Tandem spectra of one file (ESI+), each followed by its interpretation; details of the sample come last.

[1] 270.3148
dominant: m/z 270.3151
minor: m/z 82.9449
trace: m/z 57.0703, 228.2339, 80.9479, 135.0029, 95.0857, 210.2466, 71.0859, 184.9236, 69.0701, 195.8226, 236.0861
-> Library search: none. Formula: undetermined. Fragments with one fitting formula: 71.0859 C5H11+, 69.0701 C5H9+, 57.0703 C4H9+. Elutes at 6.8 min.

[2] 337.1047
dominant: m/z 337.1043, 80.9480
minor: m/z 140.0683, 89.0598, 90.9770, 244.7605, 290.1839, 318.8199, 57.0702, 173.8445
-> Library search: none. Formula: undetermined. Fragments with one fitting formula: 89.0598 C4H9O2+, 57.0702 C4H9+. Often a marker: 89.0598 (polyethylene glycol unit); isomers are possible. Elutes at 6.8 min.

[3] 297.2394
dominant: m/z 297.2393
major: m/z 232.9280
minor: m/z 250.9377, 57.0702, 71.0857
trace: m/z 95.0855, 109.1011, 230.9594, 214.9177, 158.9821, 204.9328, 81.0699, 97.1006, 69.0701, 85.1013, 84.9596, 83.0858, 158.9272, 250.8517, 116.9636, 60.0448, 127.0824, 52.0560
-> Reads as inorganic or metal-containing ion. Elutes at 7.1 min.

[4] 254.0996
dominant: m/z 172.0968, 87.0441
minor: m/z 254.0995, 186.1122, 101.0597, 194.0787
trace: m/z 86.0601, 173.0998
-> [M+Na]+ of C10H17NO5; best candidate, uncertain: 2-[acetyl(2-acetyloxyethyl)amino]ethyl acetate, CC(=O)OCCN(CCOC(C)=O)C(C)=O. Elutes at 7.3 min.
Peak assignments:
  86.0601 = C4H8NO+
  87.0441 = C4H7O2+
  101.0597 = C5H9O2+
  172.0968 = C8H14NO3+ loss of C2H3NaO2
  186.1122 = C9H16NO3+ loss of CHNaO2
  194.0787 = C8H13NNaO3+ loss of C2H4O2
  254.0995 = precursor
Structure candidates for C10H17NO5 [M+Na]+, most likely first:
  2-[acetyl(2-acetyloxyethyl)amino]ethyl acetate, CC(=O)OCCN(CCOC(C)=O)C(C)=O: 0.65
  not listed: 0.35

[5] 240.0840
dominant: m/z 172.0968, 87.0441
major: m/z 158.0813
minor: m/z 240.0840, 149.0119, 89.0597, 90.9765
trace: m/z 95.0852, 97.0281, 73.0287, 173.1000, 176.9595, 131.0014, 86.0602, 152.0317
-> Ion formula probably C9H15NNaO5+. Another ion of the same compound would help confirm this. Elutes at 7.3 min.
Peak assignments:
  87.0441 = C4H7O2+
  89.0597 = C4H9O2+
  158.0813 = C7H12NO3+ loss of C2H3NaO2
  172.0968 = C8H14NO3+ loss of CHNaO2
  240.0840 = precursor

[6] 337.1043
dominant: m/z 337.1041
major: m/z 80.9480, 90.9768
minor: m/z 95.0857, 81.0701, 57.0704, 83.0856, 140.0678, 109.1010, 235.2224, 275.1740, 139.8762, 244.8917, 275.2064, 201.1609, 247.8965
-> Ion formula probably C18H18NaO5+. The call may need more than this one scan. Elutes at 7.3 min.

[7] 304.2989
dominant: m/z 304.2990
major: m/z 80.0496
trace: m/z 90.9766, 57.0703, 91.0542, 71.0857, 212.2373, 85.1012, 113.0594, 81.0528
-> [M]+ of C21H38N; a weak lead is Benzododecinium, CCCCCCCCCCCC[N+](C)(C)Cc1ccccc1 or something close to it. Elutes at 7.5 min.
Peak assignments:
  57.0703 = C4H9+
  71.0857 = C5H11+
  80.0496 = C5H6N+
  85.1012 = C6H13+
  91.0542 = C7H7+
  212.2373 = C14H30N+ loss of C7H8
  304.2990 = precursor
Structure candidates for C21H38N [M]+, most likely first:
  Benzododecinium, CCCCCCCCCCCC[N+](C)(C)Cc1ccccc1: 0.51
  Cetylpyridinium, CCCCCCCCCCCCCCCC[n+]1ccccc1: 0.10
  not listed: 0.39

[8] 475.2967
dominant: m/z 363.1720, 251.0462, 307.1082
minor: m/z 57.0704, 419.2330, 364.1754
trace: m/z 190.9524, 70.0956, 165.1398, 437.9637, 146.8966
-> [M+H]+ of C28H43O4P; best candidate, uncertain: bis(2,4-ditert-butylphenyl) hydrogen phosphate, CC(C)(C)c1ccc(OP(=O)(O)Oc2ccc(C(C)(C)C)cc2C(C)(C)C)c(C(C)(C)C)c1. Class: Organic phosphoric acids and derivatives. Elutes at 7.6 min.
Peak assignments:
  57.0704 = C4H9+
  251.0462 = C12H12O4P+
  307.1082 = C16H20O4P+
  363.1720 = C20H28O4P+
  419.2330 = C24H36O4P+ loss of C4H8
Structure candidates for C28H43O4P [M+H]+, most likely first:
  bis(2,4-ditert-butylphenyl) hydrogen phosphate, CC(C)(C)c1ccc(OP(=O)(O)Oc2ccc(C(C)(C)C)cc2C(C)(C)C)c(C(C)(C)C)c1: 0.58
  not listed: 0.42

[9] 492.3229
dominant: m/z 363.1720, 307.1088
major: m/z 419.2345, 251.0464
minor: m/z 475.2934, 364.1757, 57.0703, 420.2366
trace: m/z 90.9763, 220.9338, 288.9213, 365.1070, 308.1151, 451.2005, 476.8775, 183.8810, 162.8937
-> [M+NH4]+ of C28H43O4P; best candidate, uncertain: bis(2,4-ditert-butylphenyl) hydrogen phosphate, CC(C)(C)c1ccc(OP(=O)(O)Oc2ccc(C(C)(C)C)cc2C(C)(C)C)c(C(C)(C)C)c1. Elutes at 7.7 min.
Peak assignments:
  57.0703 = C4H9+
  251.0464 = C12H12O4P+
  307.1088 = C16H20O4P+
  363.1720 = C20H28O4P+
  419.2345 = C24H36O4P+ loss of C4H11N
Structure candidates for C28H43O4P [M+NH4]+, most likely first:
  bis(2,4-ditert-butylphenyl) hydrogen phosphate, CC(C)(C)c1ccc(OP(=O)(O)Oc2ccc(C(C)(C)C)cc2C(C)(C)C)c(C(C)(C)C)c1: 0.64
  bis(2,6-ditert-butylphenyl) hydrogen phosphate, CC(C)(C)c1cccc(C(C)(C)C)c1OP(=O)(O)Oc1c(C(C)(C)C)cccc1C(C)(C)C: 0.04
  bis(3,5-ditert-butylphenyl) hydrogen phosphate, CC(C)(C)c1cc(OP(=O)(O)Oc2cc(C(C)(C)C)cc(C(C)(C)C)c2)cc(C(C)(C)C)c1: 0.03
  not listed: 0.29

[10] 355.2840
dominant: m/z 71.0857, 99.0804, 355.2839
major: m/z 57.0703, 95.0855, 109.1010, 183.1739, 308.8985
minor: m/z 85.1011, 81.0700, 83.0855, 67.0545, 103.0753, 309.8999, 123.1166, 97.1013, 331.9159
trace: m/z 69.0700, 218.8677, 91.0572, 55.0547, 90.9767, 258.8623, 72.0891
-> Likely formula C21H40O5 ([M+H-H2O]+, ion C21H39O4+). Elutes at 8.0 min.
Peak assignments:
  57.0703 = C4H9+
  67.0545 = C5H7+
  71.0857 = C5H11+
  81.0700 = C6H9+
  83.0855 = C6H11+
  85.1011 = C6H13+
  95.0855 = C7H11+
  97.1013 = C7H13+
  99.0804 = C6H11O+
  103.0753 = C5H11O2+
  109.1010 = C8H13+
  123.1166 = C9H15+
  183.1739 = C12H23O+
  355.2839 = precursor

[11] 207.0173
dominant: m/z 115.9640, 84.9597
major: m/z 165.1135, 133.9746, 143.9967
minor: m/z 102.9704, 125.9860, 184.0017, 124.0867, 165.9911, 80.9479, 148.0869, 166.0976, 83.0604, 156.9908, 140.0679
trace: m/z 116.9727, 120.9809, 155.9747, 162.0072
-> Reads as inorganic or metal-containing ion. This scan alone may not settle the call. Elutes at 8.1 min.

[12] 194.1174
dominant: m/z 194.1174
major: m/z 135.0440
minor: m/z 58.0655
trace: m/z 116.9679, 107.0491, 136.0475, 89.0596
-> [M]+ of C11H16NO2; best candidate, uncertain: (4-carboxyphenyl)methyl-trimethylazanium, C[N+](C)(C)Cc1ccc(C(=O)O)cc1. Elutes at 8.1 min.
Peak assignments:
  58.0655 = C3H8N+
  107.0491 = C7H7O+ loss of C4H9NO
  135.0440 = C8H7O2+ loss of C3H9N
  194.1174 = precursor
Structure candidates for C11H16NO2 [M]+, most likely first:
  (4-carboxyphenyl)methyl-trimethylazanium, C[N+](C)(C)Cc1ccc(C(=O)O)cc1: 0.57
  (3-carboxyphenyl)methyl-trimethylazanium, C[N+](C)(C)Cc1cccc(C(=O)O)c1: 0.06
  not listed: 0.37

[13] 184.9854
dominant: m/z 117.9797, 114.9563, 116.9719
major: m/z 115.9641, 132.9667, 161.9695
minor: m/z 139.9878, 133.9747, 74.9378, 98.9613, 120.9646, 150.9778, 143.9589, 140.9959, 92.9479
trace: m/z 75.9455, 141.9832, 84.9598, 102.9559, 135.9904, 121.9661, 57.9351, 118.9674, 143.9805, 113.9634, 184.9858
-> Reads as inorganic or metal-containing ion. Elutes at 8.1 min.

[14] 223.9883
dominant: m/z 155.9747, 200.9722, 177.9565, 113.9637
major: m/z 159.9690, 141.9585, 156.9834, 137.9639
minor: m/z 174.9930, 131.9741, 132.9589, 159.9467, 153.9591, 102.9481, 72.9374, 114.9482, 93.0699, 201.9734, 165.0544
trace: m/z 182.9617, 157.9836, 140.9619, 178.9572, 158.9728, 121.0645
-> Reads as inorganic or metal-containing ion. Elutes at 8.2 min.

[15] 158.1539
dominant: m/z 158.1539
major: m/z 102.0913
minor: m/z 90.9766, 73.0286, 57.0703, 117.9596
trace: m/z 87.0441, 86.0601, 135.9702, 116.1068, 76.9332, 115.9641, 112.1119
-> Ion formula probably C9H20NO+. Elutes at 8.2 min.
Peak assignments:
  57.0703 = C4H9+
  86.0601 = C4H8NO+ loss of C5H12
  102.0913 = C5H12NO+ loss of C4H8
  116.1068 = C6H14NO+ loss of C3H6
  158.1539 = precursor

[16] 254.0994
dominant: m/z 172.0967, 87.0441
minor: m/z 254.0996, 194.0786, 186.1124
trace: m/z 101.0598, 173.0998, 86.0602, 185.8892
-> [M+Na]+ of C10H17NO5; best candidate, uncertain: 2-[acetyl(2-acetyloxyethyl)amino]ethyl acetate, CC(=O)OCCN(CCOC(C)=O)C(C)=O. Elutes at 8.2 min.
Peak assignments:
  87.0441 = C4H7O2+
  101.0598 = C5H9O2+
  172.0967 = C8H14NO3+ loss of C2H3NaO2
  186.1124 = C9H16NO3+ loss of CHNaO2
  194.0786 = C8H13NNaO3+ loss of C2H4O2
  254.0996 = precursor
Structure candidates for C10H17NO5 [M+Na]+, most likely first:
  2-[acetyl(2-acetyloxyethyl)amino]ethyl acetate, CC(=O)OCCN(CCOC(C)=O)C(C)=O: 0.65
  not listed: 0.35

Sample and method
Source given for the study: food metagenome
MS platform: maXis
Extract: ethanol
Material: food and beverage
Method: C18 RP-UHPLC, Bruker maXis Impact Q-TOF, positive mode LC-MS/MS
Data set: Global Foodomics dataset 3500
